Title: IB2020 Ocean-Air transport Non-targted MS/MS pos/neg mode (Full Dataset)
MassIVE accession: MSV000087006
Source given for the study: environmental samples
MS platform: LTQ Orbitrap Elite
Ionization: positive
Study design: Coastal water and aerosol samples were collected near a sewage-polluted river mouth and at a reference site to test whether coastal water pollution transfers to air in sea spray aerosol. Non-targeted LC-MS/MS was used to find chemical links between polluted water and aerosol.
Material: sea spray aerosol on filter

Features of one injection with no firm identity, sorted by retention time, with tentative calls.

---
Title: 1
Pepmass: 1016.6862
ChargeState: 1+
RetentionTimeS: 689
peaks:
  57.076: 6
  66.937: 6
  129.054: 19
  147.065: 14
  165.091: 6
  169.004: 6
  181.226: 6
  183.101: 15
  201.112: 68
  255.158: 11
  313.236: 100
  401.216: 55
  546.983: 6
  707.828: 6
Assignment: Ion formula probably C54H98NO16+. Estimated probability 0.51.
Possible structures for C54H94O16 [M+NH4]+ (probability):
- 0.16 CCCC1(O)C(O)C(C)CC=CC=CC(CC(C)O)CCC2OC3(CCC(C)C(C(C)C(O)CC)O3)C(C)C(OC(=O)C=CC(C)C(O)C(C)C(O)C(OC3CCC(O)C(C)O3)C(O)C(O)C1O)C2C
- 0.84 other
Peak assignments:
- 401.216 C20H33O8+
- 313.236 C18H33O4+
- 255.158 C14H23O4+
- 201.112 C10H17O4+
- 183.101 C10H15O3+
- 165.091 C10H13O2+
- 147.065 C6H11O4+
- 129.054 C6H9O3+

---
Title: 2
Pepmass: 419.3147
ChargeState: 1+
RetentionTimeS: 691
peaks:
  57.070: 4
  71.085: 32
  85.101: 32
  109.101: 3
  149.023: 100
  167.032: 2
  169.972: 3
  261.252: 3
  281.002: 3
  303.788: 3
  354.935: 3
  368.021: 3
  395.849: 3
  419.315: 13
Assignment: Tentative formulas, best first: C26H43O4+, score 0.80. The first would be C26H42O4 as [M+H]+. Under C26H43O4+: assigned ions: 149.023 C8H5O3+, 85.101 C6H13+, 71.085 C5H11+, 57.070 C4H9+.

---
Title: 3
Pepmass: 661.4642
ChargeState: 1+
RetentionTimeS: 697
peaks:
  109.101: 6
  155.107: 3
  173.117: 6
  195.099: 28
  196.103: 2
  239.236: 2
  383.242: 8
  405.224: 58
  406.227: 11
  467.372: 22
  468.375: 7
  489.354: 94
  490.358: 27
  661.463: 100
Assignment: Ion formula probably C37H66NaO8+.
Peak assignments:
- 661.463 C37H66NaO8+ (precursor)
- 489.354 C28H50NaO5+
- 467.372 C28H51O5+
- 405.224 C21H34NaO6+
- 383.242 C21H35O6+
- 195.099 C9H16NaO3+
- 173.117 C9H17O3+
- 109.101 C8H13+

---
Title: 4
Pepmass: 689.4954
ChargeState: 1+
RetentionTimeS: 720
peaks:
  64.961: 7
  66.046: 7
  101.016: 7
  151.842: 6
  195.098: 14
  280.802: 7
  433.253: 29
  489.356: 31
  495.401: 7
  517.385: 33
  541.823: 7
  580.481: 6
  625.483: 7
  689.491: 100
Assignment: Ion formula C39H70NaO8+; adduct and structure open. This scan alone may not settle the call.

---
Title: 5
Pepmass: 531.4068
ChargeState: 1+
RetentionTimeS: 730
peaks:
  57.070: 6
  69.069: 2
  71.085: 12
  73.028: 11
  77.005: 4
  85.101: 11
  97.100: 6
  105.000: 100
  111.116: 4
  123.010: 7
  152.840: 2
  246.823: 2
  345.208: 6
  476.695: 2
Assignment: Likely CCCCCCCCCCCCOC(=O)CCSCCC(=O)OCCCCCCC(O)CCCCC or a close isomer (C30H58O5S, [M+H]+). Class: Carboxylic acids and derivatives. Estimated probability 0.85.
Possible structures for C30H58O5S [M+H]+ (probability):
- 0.30 Didodecyl 3,3'-sulphinylbispropionate, CCCCCCCCCCCCOC(=O)CC[S+]([O-])CCC(=O)OCCCCCCCCCCCC
- 0.05 CCCCCCCCCCCCOC(=O)CCSCCC(=O)OCCCCCCC(O)CCCCC
- 0.04 CCCCCCCCCCCCOC(=O)CCSCC(O)C(=O)OCCCCCCCCCCCC
- 0.03 CC(C)CCCCCCCCCOC(=O)CC[S+]([O-])CCC(=O)OCCCCCCCCCC(C)C (in silico)
- 0.03 CCCCCCCCCCCCOC(=O)CCSCCC(=O)OCCCCCCCCCCCCO (in silico)
- 0.55 other
Peak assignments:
- 345.208 C18H33O4S+
- 123.010 C3H7O3S+
- 111.116 C8H15+
- 105.000 C3H5O2S+
- 97.100 C7H13+
- 85.101 C6H13+
- 73.028 C3H5O2+
- 71.085 C5H11+
- 57.070 C4H9+

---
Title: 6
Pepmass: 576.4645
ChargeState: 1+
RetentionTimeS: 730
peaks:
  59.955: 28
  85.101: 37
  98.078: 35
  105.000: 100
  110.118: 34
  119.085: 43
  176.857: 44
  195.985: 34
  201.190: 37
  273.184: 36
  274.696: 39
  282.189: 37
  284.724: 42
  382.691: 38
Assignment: Ion formula probably C32H66NO5S+.

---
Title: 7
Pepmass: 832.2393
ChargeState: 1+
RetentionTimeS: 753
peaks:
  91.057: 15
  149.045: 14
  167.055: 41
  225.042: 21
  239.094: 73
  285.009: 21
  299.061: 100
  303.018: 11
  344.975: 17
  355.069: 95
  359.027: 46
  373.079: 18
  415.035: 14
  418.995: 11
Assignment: Likely siloxane background ion. Estimated probability 0.95.

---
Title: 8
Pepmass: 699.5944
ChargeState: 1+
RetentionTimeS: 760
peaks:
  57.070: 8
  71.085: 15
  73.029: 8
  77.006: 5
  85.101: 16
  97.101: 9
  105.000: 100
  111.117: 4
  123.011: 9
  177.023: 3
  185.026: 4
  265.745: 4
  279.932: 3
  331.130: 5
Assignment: Ion formula probably C42H83O5S+. Class: Carboxylic acids and derivatives. Estimated probability 0.89.
Peak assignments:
- 123.011 C3H7O3S+
- 111.117 C8H15+
- 105.000 C3H5O2S+
- 97.101 C7H13+
- 85.101 C6H13+
- 77.006 C2H5OS+
- 73.029 C3H5O2+
- 71.085 C5H11+
- 57.070 C4H9+

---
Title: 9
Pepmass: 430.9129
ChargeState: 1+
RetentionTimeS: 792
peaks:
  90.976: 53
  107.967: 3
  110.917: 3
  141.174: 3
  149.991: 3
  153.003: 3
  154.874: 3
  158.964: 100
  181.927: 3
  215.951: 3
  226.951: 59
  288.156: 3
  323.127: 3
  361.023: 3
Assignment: Probably not a sample metabolite as such: salt cluster ion, C6H6O12Na7+. Estimated probability 0.84.

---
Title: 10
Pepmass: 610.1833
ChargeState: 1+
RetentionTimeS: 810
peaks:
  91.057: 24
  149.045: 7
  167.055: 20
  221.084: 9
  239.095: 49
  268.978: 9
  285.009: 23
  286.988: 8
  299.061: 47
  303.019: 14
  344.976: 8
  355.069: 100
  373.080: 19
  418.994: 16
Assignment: Likely siloxane background ion. Estimated probability 0.95.

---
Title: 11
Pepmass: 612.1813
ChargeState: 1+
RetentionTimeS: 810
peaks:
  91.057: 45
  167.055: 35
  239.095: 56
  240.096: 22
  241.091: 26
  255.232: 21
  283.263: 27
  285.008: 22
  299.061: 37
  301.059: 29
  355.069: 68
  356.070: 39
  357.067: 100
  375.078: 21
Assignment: Unknown.

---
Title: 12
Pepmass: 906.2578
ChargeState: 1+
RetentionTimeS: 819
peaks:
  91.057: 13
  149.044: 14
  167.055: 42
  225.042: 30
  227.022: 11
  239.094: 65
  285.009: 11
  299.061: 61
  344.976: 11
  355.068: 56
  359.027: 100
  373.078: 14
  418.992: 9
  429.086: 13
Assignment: Likely siloxane background ion. Estimated probability 0.95.

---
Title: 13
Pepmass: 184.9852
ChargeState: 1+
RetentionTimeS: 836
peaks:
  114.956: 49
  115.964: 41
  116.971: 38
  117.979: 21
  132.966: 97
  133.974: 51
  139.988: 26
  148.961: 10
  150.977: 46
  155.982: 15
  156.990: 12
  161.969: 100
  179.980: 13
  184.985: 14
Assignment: Likely inorganic or metal-containing ion. Estimated probability 0.80.

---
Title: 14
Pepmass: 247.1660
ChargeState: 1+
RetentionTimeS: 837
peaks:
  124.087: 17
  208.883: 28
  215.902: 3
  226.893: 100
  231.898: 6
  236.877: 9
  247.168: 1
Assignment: Likely inorganic or metal-containing ion. Estimated probability 0.80.

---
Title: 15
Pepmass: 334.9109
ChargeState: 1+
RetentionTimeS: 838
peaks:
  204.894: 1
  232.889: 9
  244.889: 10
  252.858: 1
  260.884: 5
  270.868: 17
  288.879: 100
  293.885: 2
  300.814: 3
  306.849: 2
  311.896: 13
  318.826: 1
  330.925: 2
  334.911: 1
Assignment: Likely inorganic or metal-containing ion. Estimated probability 0.80.
